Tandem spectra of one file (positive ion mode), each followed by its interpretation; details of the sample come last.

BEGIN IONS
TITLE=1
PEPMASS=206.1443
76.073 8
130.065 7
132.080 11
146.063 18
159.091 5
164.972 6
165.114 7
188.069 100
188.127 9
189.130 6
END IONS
No confident match or formula. RT 1.2 min.

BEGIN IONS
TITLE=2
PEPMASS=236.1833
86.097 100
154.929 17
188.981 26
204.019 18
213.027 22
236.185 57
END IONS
Tentative composition C14H23N2O+. What was isolated is the M+1 isotope of that ion. RT 1.3 min.

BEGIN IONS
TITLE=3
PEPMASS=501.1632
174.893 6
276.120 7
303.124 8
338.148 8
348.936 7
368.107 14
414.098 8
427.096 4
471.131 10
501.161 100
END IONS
Candidate ion formulas, none certain: C26H26N2NaO7+, score 0.11. RT 2.4 min.

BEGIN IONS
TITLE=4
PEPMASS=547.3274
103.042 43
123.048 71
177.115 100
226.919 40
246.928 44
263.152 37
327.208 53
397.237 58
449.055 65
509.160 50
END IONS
Tentative composition C24H51O13+. A better scan would help confirm this. Some main peaks are unassigned, so the spectrum may be mixed. RT 3.0 min.

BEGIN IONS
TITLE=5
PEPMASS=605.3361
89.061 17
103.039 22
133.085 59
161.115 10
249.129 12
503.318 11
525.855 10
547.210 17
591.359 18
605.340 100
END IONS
By mass alone: 103.039 C4H7O3+, 89.061 C4H9O2+. Commonly read as 89.061 (polyethylene glycol unit), though other structures fit. RT 3.1 min.

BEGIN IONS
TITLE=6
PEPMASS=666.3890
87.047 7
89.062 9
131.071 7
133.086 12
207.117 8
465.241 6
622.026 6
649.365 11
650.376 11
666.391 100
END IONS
Precursor loses NH3 to 649.365. By mass alone: 133.086 C6H13O3+, 131.071 C6H11O3+. Commonly read as 133.086 (polyethylene glycol unit), though other structures fit. RT 3.2 min.

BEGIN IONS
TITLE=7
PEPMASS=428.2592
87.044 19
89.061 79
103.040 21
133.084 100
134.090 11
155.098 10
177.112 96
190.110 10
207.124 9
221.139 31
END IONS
By mass alone: 87.044 C4H7O2+. RT 3.5 min.

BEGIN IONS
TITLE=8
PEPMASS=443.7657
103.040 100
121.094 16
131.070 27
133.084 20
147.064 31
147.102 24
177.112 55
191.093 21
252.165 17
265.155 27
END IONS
By mass alone: 147.102 C7H15O3+. RT 3.5 min.

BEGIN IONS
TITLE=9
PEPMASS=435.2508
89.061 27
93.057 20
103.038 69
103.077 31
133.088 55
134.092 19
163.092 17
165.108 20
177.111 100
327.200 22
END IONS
By mass alone: 103.038 C4H7O3+, 89.061 C4H9O2+. Commonly read as 89.061 (polyethylene glycol unit), though other structures fit. RT 3.5 min.

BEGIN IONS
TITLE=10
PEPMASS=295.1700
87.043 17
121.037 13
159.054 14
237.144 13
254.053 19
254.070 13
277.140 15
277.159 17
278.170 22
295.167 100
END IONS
Tentative composition C20H23O2+. May be an in-source fragment. RT 3.5 min.

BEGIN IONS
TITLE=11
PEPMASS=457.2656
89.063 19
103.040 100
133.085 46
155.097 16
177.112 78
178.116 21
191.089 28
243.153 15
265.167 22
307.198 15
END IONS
Tentative composition C20H41O11+. Some main peaks are unassigned, so the spectrum may be mixed. RT 3.5 min.

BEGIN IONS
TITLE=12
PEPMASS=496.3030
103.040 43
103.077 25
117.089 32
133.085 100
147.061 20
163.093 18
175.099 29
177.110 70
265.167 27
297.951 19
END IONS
By mass alone: 103.040 C4H7O3+. RT 3.6 min.

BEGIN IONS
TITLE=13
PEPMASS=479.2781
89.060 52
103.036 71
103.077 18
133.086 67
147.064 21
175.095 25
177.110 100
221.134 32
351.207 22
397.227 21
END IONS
By mass alone: 89.060 C4H9O2+. Commonly read as 89.060 (polyethylene glycol unit), though other structures fit. RT 3.6 min.

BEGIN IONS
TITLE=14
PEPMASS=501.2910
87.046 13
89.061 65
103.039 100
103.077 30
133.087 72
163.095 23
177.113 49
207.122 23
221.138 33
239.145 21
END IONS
By mass alone: 103.039 C4H7O3+, 89.061 C4H9O2+. Commonly read as 89.061 (polyethylene glycol unit), though other structures fit. RT 3.6 min.

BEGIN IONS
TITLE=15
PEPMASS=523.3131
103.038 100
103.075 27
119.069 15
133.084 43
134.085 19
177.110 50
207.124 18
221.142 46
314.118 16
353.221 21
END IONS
By mass alone: 103.038 C4H7O3+. RT 3.7 min.

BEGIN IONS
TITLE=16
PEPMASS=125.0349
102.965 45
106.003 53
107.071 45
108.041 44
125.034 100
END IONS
Tentative composition C5H5N2O2+. RT 4.7 min.

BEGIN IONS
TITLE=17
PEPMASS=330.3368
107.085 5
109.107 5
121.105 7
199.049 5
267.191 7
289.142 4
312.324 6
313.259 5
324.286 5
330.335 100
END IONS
Tentative composition C20H44NO2+. RT 5.8 min.

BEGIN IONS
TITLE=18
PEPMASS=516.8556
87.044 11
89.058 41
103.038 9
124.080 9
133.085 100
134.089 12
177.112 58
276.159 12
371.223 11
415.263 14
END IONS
By mass alone: 103.038 C4H7O3+, 87.044 C4H7O2+. RT 6.7 min.

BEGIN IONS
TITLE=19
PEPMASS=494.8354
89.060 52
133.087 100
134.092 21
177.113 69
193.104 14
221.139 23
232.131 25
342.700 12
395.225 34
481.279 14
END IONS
By mass alone: 89.060 C4H9O2+. Commonly read as 89.060 (polyethylene glycol unit), though other structures fit. RT 6.7 min.

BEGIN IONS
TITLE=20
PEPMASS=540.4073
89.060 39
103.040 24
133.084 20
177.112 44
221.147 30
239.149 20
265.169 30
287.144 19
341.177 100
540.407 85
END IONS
Tentative composition C27H58NO9+. This spectrum alone may not be enough to confirm it. RT 6.8 min.

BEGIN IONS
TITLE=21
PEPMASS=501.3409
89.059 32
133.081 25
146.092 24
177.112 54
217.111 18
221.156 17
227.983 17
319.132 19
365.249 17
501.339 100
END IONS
By mass alone: 89.059 C4H9O2+. Commonly read as 89.059 (polyethylene glycol unit), though other structures fit. RT 6.8 min.

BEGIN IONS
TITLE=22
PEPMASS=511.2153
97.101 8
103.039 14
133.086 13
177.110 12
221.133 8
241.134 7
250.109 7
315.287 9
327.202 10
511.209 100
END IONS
By mass alone: 103.039 C4H7O3+, 97.101 C7H13+. RT 6.9 min.

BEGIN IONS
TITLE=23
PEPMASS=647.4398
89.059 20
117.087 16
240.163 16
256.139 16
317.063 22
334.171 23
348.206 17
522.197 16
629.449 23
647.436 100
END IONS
By mass alone: 89.059 C4H9O2+. Commonly read as 89.059 (polyethylene glycol unit), though other structures fit. RT 7.1 min.

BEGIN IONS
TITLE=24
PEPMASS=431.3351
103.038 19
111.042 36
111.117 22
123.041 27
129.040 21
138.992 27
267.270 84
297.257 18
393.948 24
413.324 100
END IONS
Precursor loses H2O to 413.324. By mass alone: 111.117 C8H15+, 103.038 C4H7O3+. RT 7.3 min.

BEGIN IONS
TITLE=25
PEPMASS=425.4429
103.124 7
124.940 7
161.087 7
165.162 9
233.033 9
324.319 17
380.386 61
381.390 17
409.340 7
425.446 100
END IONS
Precursor loses C2H7N to 380.386. By mass alone: 103.124 C5H15N2+. RT 7.3 min.

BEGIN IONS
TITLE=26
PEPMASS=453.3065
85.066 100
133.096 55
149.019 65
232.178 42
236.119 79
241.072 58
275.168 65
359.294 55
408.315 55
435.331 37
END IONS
By mass alone: 133.096 C5H13N2O2+, 85.066 C5H9O+. RT 7.4 min.

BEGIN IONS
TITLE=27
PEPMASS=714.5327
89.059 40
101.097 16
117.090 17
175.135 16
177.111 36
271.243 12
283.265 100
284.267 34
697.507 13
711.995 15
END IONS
Tentatively CCCCCCCCCCCCCCCC(=O)OCCOCCOCCOCCOCCOCCOCCOCCOCCOCCO or a related isomer (C36H72O12, [M+NH4]+). Class: Fatty Acyls. A better scan would help confirm this. RT 7.4 min.
Peak assignments: 89.059 C4H9O2+ | 101.097 C6H13O+ | 117.090 C6H13O2+ | 175.135 C12H17N+• | 177.111 C8H17O4+ | 271.243 C20H31+ | 283.265 C18H35O2+ | 697.507 C36H73O12+
Chance of each structure for C36H72O12 [M+NH4]+: CCCCCCCCCCCCCCCC(=O)OCCOCCOCCOCCOCCOCCOCCOCCOCCOCCO: 0.67 | none of these: 0.33

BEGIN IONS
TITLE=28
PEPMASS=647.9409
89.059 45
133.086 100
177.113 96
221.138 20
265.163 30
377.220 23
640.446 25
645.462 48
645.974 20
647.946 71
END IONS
By mass alone: 89.059 C4H9O2+. Commonly read as 89.059 (polyethylene glycol unit), though other structures fit. RT 7.5 min.

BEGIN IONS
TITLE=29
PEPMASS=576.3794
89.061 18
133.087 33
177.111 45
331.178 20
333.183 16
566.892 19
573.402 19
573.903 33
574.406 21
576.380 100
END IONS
By mass alone: 89.061 C4H9O2+. Commonly read as 89.061 (polyethylene glycol unit), though other structures fit. RT 8.1 min.

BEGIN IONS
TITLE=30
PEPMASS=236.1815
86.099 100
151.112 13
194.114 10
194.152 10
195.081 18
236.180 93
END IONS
Tentative composition C14H23N2O+. What was isolated is the M+1 isotope of that ion. RT 8.7 min.

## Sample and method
Species: Homo sapiens
MS platform: maXis
Preparation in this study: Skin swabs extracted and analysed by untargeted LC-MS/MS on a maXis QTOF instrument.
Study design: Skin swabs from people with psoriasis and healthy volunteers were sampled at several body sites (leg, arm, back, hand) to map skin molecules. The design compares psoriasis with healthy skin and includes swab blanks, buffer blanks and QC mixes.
Clinical group: healthy
Material: skin swab
Data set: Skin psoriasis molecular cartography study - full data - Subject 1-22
Tags: Skin, Psoriasis
